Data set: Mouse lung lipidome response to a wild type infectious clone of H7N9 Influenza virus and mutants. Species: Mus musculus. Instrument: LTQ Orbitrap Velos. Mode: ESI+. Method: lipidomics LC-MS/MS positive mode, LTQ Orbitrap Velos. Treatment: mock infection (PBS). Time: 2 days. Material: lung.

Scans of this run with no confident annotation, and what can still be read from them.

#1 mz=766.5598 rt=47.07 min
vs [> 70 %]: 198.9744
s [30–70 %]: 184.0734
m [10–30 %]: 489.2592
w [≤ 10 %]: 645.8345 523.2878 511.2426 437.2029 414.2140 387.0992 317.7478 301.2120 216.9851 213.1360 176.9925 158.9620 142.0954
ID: Best ion formula, uncertain: C40H81NO10P+. This scan alone may not settle the call.

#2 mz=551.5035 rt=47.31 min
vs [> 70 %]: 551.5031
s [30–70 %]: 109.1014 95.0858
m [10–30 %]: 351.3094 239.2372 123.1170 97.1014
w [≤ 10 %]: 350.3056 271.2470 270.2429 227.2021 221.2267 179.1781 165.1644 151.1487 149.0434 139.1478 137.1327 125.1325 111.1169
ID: The ion is C35H67O4+.
Peak formulas, by exact mass: 551.5031 C35H67O4+ precursor; 239.2372 C16H31O+; 221.2267 C16H29+; 165.1644 C12H21+; 151.1487 C11H19+; 137.1327 C10H17+; 125.1325 C9H17+; 123.1170 C9H15+; 111.1169 C8H15+; 109.1014 C8H13+; 97.1014 C7H13+; 95.0858 C7H11+

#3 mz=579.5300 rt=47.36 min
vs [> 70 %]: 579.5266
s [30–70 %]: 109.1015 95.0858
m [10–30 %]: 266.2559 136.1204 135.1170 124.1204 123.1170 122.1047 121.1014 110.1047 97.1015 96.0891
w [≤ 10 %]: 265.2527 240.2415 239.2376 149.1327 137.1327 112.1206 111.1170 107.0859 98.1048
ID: By mass alone: 149.1327 C11H17+, 137.1327 C10H17+, 135.1170 C10H15+, 123.1170 C9H15+, 121.1014 C9H13+, 111.1170 C8H15+, 109.1015 C8H13+, 107.0859 C8H11+, 97.1015 C7H13+, 95.0858 C7H11+.

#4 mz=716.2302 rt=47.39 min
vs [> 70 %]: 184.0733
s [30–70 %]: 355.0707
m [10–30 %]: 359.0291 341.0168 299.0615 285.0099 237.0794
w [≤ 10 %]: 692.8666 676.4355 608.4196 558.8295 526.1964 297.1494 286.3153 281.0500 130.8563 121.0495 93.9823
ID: Likely siloxane background ion.

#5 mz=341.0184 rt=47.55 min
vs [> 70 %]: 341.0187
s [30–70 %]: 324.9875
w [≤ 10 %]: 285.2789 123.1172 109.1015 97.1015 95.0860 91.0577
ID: Tentative formulas, best first: C10H15O9P2+ 0.64; C12H15KO7P+ 0.15. If right, neutral C10H14O9P2, [M+H]+. Under C10H15O9P2+: main product ions: 324.9875 C9H11O9P2+, 109.1015 C8H13+, 95.0860 C7H11+.

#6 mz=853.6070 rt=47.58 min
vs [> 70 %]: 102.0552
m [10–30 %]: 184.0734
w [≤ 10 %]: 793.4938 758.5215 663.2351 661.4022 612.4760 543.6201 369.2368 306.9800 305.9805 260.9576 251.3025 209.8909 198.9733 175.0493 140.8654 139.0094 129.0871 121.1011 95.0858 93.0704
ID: By mass alone: 121.1011 C9H13+, 102.0552 C4H8NO2+.

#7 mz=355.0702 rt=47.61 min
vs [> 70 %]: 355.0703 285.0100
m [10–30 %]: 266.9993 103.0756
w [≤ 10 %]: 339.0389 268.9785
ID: Likely siloxane background ion.

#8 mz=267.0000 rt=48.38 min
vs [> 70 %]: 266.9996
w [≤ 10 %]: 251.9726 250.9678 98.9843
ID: Likely inorganic or metal-containing ion. This scan alone may not settle the call.

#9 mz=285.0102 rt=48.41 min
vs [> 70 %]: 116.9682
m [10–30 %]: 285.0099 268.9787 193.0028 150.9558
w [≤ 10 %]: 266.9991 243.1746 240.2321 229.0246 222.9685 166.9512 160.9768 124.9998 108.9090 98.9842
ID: Likely inorganic or metal-containing ion.

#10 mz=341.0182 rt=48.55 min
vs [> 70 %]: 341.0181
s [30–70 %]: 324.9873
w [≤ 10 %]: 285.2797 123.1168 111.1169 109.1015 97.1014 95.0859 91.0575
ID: By mass alone: 95.0859 C7H11+. Tentative formulas, best first: C10H15O9P2+ 0.48.

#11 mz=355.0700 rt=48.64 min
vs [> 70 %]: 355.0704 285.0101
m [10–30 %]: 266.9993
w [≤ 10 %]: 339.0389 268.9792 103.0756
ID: Likely siloxane background ion.

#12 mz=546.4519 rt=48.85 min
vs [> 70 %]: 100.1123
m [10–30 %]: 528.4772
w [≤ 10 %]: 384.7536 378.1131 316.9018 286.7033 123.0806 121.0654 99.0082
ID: Best ion formula, uncertain: C34H60NO4+. This scan alone may not settle the call.
Peak formulas, by exact mass: 123.0806 C8H11O+; 100.1123 C6H14N+

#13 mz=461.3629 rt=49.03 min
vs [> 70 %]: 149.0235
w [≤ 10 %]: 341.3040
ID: Best ion formula, uncertain: C29H49O4+. Likely class: Benzene and substituted derivatives.
Structure candidates for C29H48O4 [M+H]+, most likely first: 0.16 1-O-decyl 2-O-undecyl benzene-1,2-dicarboxylate, CCCCCCCCCCCOC(=O)c1ccccc1C(=O)OCCCCCCCCCC; 0.07 1-O-decyl 2-O-(9-methyldecyl) benzene-1,2-dicarboxylate, CCCCCCCCCCOC(=O)c1ccccc1C(=O)OCCCCCCCCC(C)C; 0.05 1-O-hexadecyl 2-O-(3-methylbutyl) benzene-1,2-dicarboxylate, CCCCCCCCCCCCCCCCOC(=O)c1ccccc1C(=O)OCCC(C)C; 0.05 CCCCCCCCCCCCCCOC(=O)c1ccccc1C(=O)OC(C)CCC(C)C; 0.04 2-O-(8-methylnonyl) 1-O-undecyl benzene-1,2-dicarboxylate, CCCCCCCCCCCOC(=O)c1ccccc1C(=O)OCCCCCCCC(C)C; 0.63 other
Peak formulas, by exact mass: 149.0235 C8H5O3+

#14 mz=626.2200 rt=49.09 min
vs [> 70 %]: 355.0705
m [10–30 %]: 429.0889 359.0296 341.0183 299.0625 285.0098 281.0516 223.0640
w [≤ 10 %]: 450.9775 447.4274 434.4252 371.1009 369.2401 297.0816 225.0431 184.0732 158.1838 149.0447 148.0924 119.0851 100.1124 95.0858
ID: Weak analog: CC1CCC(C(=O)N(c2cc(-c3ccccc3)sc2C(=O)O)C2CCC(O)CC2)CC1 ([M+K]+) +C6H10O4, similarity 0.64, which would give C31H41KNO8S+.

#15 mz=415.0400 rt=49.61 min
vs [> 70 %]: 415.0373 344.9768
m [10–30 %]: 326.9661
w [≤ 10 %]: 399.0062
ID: Likely inorganic or metal-containing ion.

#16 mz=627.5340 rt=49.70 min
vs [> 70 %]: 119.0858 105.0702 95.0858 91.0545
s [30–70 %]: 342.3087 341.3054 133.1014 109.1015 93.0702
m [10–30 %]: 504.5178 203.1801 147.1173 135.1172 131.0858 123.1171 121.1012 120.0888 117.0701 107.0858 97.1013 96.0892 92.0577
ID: Best ion formula, uncertain: C41H71O4+.
Peak formulas, by exact mass: 341.3054 C21H41O3+; 203.1801 C15H23+; 147.1173 C11H15+; 135.1172 C10H15+; 133.1014 C10H13+; 131.0858 C10H11+; 123.1171 C9H15+; 121.1012 C9H13+; 119.0858 C9H11+; 117.0701 C9H9+; 109.1015 C8H13+; 107.0858 C8H11+; 105.0702 C8H9+; 97.1013 C7H13+; 95.0858 C7H11+; 93.0702 C7H9+; 91.0545 C7H7+

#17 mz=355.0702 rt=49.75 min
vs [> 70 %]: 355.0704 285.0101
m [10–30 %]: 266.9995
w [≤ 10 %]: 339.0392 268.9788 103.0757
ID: Likely siloxane background ion.

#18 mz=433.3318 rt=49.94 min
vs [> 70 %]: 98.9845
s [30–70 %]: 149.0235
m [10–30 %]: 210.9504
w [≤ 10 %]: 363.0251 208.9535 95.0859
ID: Best ion formula, uncertain: C27H45O4+. Some main peaks are unassigned, so the spectrum may be mixed.

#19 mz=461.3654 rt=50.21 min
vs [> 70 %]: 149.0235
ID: Tentative formulas, best first: C26H53O4S+ 0.08.

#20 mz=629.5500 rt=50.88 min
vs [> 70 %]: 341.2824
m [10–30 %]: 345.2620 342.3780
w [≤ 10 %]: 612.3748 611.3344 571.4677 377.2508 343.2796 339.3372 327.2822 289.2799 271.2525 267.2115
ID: Best ion formula, uncertain: C41H73O4+.

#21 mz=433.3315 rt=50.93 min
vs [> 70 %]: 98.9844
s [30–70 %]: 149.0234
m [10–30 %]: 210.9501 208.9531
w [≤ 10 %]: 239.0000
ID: Best ion formula, uncertain: C27H45O4+. Some main peaks are unassigned, so the spectrum may be mixed.

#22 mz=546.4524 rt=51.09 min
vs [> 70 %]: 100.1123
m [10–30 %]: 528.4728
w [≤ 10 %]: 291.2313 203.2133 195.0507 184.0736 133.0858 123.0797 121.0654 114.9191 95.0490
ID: Best ion formula, uncertain: C34H60NO4+.
Peak formulas, by exact mass: 291.2313 C19H31O2+; 123.0797 C8H11O+; 100.1123 C6H14N+
